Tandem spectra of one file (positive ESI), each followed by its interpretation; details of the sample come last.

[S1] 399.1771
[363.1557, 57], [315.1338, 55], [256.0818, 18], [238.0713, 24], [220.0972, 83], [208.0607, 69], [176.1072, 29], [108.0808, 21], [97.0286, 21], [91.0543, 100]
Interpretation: Reads as metal adduct ion. (p = 0.61). tR 1.2 min.

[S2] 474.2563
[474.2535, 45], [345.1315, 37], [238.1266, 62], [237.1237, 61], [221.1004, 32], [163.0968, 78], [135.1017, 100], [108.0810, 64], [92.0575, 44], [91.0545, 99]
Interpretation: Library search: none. No confident formula. By mass alone: 135.1017 C6H15O3+, 108.0810 C7H10N+, 91.0545 C7H7+. tR 1.3 min.

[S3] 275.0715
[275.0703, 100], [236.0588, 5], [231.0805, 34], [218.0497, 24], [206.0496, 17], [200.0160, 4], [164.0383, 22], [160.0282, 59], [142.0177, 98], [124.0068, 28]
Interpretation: Likely calcium adduct ion: CaC12H15N2O3+. (p = 0.83). tR 1.3 min.

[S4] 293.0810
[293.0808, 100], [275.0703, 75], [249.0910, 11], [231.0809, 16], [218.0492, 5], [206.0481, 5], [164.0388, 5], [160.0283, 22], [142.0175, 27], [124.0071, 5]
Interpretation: Likely calcium adduct ion: CaC12H17N2O4+. (p = 0.71). tR 1.3 min.

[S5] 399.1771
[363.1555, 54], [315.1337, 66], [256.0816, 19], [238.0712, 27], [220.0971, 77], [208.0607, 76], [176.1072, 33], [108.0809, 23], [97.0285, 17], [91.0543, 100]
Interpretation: Reads as metal adduct ion. (p = 0.61). tR 1.3 min.

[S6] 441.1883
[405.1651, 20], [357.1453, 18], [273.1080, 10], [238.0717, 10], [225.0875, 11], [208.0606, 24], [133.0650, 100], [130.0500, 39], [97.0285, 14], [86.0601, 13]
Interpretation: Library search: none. Ranked ion formulas (unconfirmed): C20H29N2O9+ 0.51. The first would be C20H28N2O9 as [M+H]+. If C20H29N2O9+: peaks explained: 405.1651 C20H25N2O7+, 357.1453 C19H21N2O5+, 273.1080 C11H17N2O6+, 238.0717 C11H12NO5+, 225.0875 C10H13N2O4+, 208.0606 C10H10NO4+, 133.0650 C9H9O+, 130.0500 C5H8NO3+, 97.0285 C5H5O2+, 86.0601 C4H8NO+. tR 1.4 min.

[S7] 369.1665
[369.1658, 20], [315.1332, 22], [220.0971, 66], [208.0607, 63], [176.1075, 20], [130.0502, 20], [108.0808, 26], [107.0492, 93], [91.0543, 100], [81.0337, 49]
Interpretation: Likely formula C17H24N2O7 ([M+H]+, ion C17H25N2O7+). (p = 0.85). tR 1.4 min.
Fragment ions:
369.1658 = precursor
315.1332 = C17H19N2O4+ (loss of 3 H2O)
220.0971 = C12H14NO3+
208.0607 = C10H10NO4+
176.1075 = C11H14NO+
130.0502 = C5H8NO3+
108.0808 = C7H10N+
107.0492 = C7H7O+
91.0543 = C7H7+
81.0337 = C5H5O+

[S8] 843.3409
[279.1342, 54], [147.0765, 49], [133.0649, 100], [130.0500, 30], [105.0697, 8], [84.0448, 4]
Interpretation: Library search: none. No confident formula. By mass alone: 147.0765 C5H11N2O3+, 130.0500 C5H8NO3+, 105.0697 C8H9+. tR 1.4 min.

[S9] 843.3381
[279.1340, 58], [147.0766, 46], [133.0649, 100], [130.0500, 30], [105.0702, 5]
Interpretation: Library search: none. No confident formula. By mass alone: 147.0766 C5H11N2O3+, 130.0500 C5H8NO3+. tR 1.4 min.

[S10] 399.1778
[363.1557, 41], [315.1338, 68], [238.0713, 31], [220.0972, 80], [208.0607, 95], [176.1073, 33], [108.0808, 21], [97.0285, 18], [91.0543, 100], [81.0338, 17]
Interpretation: Reads as metal adduct ion. (p = 0.61). tR 1.4 min.

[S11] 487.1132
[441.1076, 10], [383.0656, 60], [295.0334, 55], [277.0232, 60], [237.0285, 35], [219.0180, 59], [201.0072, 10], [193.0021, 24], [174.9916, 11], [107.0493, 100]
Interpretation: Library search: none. Ranked ion formulas (unconfirmed): C18H23N4O10S+ 0.42. Losses from the precursor: CH2O2 to 441.1076. By mass alone: 107.0493 C7H7O+. tR 1.5 min.

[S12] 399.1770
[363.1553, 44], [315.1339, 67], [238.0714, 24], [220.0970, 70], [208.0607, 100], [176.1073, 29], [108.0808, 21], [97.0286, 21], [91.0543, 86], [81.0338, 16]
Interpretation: Reads as metal adduct ion. (p = 0.61). tR 1.5 min.

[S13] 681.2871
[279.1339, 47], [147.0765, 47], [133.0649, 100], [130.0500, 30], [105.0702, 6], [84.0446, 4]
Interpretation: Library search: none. Ranked ion formulas (unconfirmed): C32H45N2O14+ 0.48. By mass alone: 147.0765 C5H11N2O3+, 130.0500 C5H8NO3+, 105.0702 C8H9+. tR 1.5 min.

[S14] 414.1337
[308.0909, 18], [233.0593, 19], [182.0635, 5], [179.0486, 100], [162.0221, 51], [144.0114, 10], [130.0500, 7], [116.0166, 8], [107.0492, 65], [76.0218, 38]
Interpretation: [M+H]+ of C17H23N3O7S; a weak lead is S-(4-Hydroxybenzyl)glutathione, NC(CCC(=O)NC(CSCc1ccc(O)cc1)C(=O)NCC(=O)O)C(=O)O or something close to it. Class: Carboxylic acids and derivatives. (p = 0.65). tR 1.6 min.
Fragment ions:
308.0909 = C10H18N3O6S+
182.0635 = C9H12NOS+
162.0221 = C5H8NO3S+
144.0114 = C5H6NO2S+
130.0500 = C5H8NO3+
116.0166 = C4H6NOS+
107.0492 = C7H7O+
76.0218 = C2H6NS+
Chance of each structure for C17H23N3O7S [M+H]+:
S-(4-Hydroxybenzyl)glutathione, NC(CCC(=O)NC(CSCc1ccc(O)cc1)C(=O)NCC(=O)O)C(=O)O: 0.17
NC(CCC(=O)NC(CSCc1ccccc1O)C(=O)NCC(=O)O)C(=O)O: 0.03
not listed: 0.80

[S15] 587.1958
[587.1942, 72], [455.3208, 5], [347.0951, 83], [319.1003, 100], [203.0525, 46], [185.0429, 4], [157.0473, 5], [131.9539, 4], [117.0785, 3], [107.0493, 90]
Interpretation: Likely formula C24H36O15 ([M+Na]+, ion C24H36NaO15+). Class: Organooxygen compounds. This scan alone may not settle the call. (p = 0.89). tR 1.7 min.
Fragment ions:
587.1942 = precursor
347.0951 = C12H20NaO10+
319.1003 = C11H20NaO9+
203.0525 = C6H12NaO6+
185.0429 = C6H10NaO5+
157.0473 = C5H10NaO4+
107.0493 = C7H7O+

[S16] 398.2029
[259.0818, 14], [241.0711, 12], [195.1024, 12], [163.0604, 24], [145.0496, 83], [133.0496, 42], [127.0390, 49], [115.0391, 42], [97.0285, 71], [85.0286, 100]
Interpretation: [M+NH4]+ of C16H28O10; a weak lead is C=C(C)CCOC1OC(COC2OCC(O)C(O)C2O)C(O)C(O)C1O or something close to it. Class: Fatty Acyls. (p = 0.52). tR 1.7 min.
Fragment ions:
195.1024 = C11H15O3+
163.0604 = C6H11O5+
145.0496 = C6H9O4+
133.0496 = C5H9O4+
127.0390 = C6H7O3+
115.0391 = C5H7O3+
97.0285 = C5H5O2+
85.0286 = C4H5O2+
Chance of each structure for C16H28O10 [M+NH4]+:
C=C(C)CCOC1OC(COC2OCC(O)C(O)C2O)C(O)C(O)C1O: 0.08
C=C(C)CCOC1OC(COC2OC(CO)C(O)C2O)C(O)C(O)C1O: 0.05
CCC=CCOC1OC(COC2OCC(O)C(O)C2O)C(O)C(O)C1O: 0.05
not listed: 0.82

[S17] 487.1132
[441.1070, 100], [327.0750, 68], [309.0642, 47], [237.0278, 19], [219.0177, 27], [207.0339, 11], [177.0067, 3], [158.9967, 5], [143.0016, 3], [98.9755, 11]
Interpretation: Reads as metal adduct ion. (p = 0.55). tR 1.8 min.

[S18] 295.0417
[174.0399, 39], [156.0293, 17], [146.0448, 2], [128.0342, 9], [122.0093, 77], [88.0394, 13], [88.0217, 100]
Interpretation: Tentative composition C9H15N2O5S2+. This ion alone may not settle the call. (p = 0.72). tR 1.9 min.
Fragment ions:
156.0293 = C6H6NO4+
128.0342 = C5H6NO3+
88.0394 = C3H6NO2+
88.0217 = C3H6NS+

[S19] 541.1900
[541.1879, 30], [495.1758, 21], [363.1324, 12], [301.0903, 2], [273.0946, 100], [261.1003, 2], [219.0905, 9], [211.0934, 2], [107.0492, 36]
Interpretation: Likely formula C23H34O13 ([M+Na]+, ion C23H34NaO13+). Class: Organooxygen compounds. This scan alone may not settle the call. (p = 0.90). tR 2.2 min.
Fragment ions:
541.1879 = precursor
273.0946 = C10H18NaO7+
107.0492 = C7H7O+

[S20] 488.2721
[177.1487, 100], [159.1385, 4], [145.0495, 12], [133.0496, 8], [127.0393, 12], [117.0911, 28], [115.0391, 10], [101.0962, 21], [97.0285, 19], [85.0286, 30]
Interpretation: Tentative composition C20H42NO12+. (p = 0.70). tR 2.3 min.
Fragment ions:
177.1487 = C9H21O3+
159.1385 = C9H19O2+
145.0495 = C6H9O4+
133.0496 = C5H9O4+
127.0393 = C6H7O3+
117.0911 = C6H13O2+
115.0391 = C5H7O3+
101.0962 = C6H13O+
97.0285 = C5H5O2+
85.0286 = C4H5O2+

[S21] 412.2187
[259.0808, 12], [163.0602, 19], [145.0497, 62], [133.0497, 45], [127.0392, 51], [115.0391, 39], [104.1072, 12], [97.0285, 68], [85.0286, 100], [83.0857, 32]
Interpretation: [M+NH4]+ of C17H30O10; probably 3-Hexenylvicianoside, CCC=CCCOC1OC(COC2OCC(O)C(O)C2O)C(O)C(O)C1O or a near isomer. Class: Fatty Acyls. (p = 0.75). tR 2.3 min.
Fragment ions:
163.0602 = C6H11O5+
145.0497 = C6H9O4+
133.0497 = C5H9O4+
127.0392 = C6H7O3+
115.0391 = C5H7O3+
97.0285 = C5H5O2+
85.0286 = C4H5O2+
83.0857 = C6H11+
Chance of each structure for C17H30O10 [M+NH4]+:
3-Hexenylvicianoside, CCC=CCCOC1OC(COC2OCC(O)C(O)C2O)C(O)C(O)C1O: 0.40
CCC=CCCOC1OC(COC2OC(CO)C(O)C2O)C(O)C(O)C1O: 0.09
CCC=CCCOC1OC(COC2OCC(O)(CO)C2O)C(O)C(O)C1O: 0.04
not listed: 0.47

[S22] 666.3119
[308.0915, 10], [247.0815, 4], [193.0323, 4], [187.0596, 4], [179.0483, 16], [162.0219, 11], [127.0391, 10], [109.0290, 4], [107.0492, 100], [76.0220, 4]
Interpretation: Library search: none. No confident formula. By mass alone: 127.0391 C6H7O3+, 107.0492 C7H7O+. tR 2.3 min.

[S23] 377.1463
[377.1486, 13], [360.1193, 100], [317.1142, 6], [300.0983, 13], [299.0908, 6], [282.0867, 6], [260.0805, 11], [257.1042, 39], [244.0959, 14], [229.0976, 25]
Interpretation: Likely Riboflavin, Cc1cc2nc3c(=O)[nH]c(=O)nc-3n(CC(O)C(O)C(O)CO)c2cc1C (C17H20N4O6, [M+H]+). Class: Pteridines and derivatives. (p = 0.83). tR 2.6 min.
Fragment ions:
377.1486 = precursor
360.1193 = C17H18N3O6+ (loss of NH3)
317.1142 = C16H17N2O5+ (loss of CH4N2O)
300.0983 = C15H14N3O4+ (loss of C2H7NO2)
282.0867 = C15H12N3O3+ (loss of C2H9NO3)
260.0805 = C13H12N2O4+•
257.1042 = C13H13N4O2+ from *Cn1c2nc(=O)[nH]c(=O)c-2nc2cc(C)c(C)cc21
229.0976 = C13H13N2O2+
Chance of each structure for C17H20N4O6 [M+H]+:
Riboflavin, Cc1cc2nc3c(=O)[nH]c(=O)nc-3n(CC(O)C(O)C(O)CO)c2cc1C: 0.83
not listed: 0.17

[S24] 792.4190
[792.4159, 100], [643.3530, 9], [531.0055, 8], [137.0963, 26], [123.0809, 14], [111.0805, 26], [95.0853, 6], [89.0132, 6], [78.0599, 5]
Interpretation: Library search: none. No confident formula. By mass alone: 137.0963 C9H13O+, 123.0809 C8H11O+, 111.0805 C7H11O+, 95.0853 C7H11+. tR 2.6 min.

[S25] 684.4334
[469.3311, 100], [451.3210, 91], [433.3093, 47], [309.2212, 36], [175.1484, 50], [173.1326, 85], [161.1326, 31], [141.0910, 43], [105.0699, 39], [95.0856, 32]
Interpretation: Likely formula C36H58O11 ([M+NH4]+, ion C36H62NO11+). (p = 0.94). tR 2.6 min.
Fragment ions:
309.2212 = C22H29O+
175.1484 = C13H19+
173.1326 = C13H17+
161.1326 = C12H17+
141.0910 = C8H13O2+
105.0699 = C8H9+
95.0856 = C7H11+

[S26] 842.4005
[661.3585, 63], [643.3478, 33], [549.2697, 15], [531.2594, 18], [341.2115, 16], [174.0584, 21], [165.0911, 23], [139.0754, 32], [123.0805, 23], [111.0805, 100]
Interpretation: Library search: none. No confident formula. By mass alone: 123.0805 C8H11O+, 111.0805 C7H11O+. tR 2.7 min.

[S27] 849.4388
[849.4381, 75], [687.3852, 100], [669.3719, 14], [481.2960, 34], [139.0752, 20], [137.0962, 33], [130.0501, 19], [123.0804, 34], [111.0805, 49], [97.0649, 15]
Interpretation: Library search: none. No confident formula. Losses from the precursor: C6H10O5 to 687.3852. By mass alone: 137.0962 C9H13O+, 130.0501 C5H8NO3+, 123.0804 C8H11O+, 111.0805 C7H11O+, 97.0649 C6H9O+. tR 2.7 min.

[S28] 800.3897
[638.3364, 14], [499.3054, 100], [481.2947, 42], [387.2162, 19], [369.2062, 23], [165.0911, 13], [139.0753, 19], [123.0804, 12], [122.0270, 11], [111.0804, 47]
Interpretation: Likely formula C39H61NO14S ([M+H]+, ion C39H62NO14S+). Class: Steroids and steroid derivatives. (p = 0.76). tR 2.7 min.
Fragment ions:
638.3364 = C33H52NO9S+
499.3054 = C30H43O6+
481.2947 = C30H41O5+
387.2162 = C23H31O5+
369.2062 = C23H29O4+
165.0911 = C10H13O2+
139.0753 = C8H11O2+
123.0804 = C8H11O+
122.0270 = C3H8NO2S+
111.0804 = C7H11O+
Chance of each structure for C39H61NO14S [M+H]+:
CC1(C)C(=O)C(OC2OC(CO)C(O)C(O)C2O)CC2C1=CCC1C2(C)C(=O)CC2(C)C(C(C)(O)C(=O)CC(SCC(N)C(=O)O)C(C)(C)O)C(O)CC12C (in silico): 0.14
not listed: 0.86

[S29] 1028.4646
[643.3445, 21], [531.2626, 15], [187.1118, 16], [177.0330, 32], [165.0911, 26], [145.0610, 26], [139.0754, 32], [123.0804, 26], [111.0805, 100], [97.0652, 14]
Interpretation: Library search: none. No confident formula. By mass alone: 145.0610 C5H9N2O3+, 123.0804 C8H11O+, 111.0805 C7H11O+, 97.0652 C6H9O+. tR 2.7 min.

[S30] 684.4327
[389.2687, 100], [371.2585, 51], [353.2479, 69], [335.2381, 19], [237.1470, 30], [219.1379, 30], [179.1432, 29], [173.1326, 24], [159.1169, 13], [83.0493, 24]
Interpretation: Likely formula C36H58O11 ([M+NH4]+, ion C36H62NO11+). (p = 0.88). tR 2.7 min.
Fragment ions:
389.2687 = C24H37O4+
371.2585 = C24H35O3+
353.2479 = C24H33O2+
335.2381 = C24H31O+
219.1379 = C14H19O2+
179.1432 = C12H19O+
173.1326 = C13H17+
159.1169 = C12H15+
83.0493 = C5H7O+

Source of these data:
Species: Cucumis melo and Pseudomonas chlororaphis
MS platform: Q Exactive
Preparation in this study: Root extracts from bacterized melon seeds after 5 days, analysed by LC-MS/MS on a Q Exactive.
Setting: root position: inicio
Time: 5 days
Material: seed root
Treatment: Pseudomonas chlororaphis 1606
Dataset: Bacterized roots 3
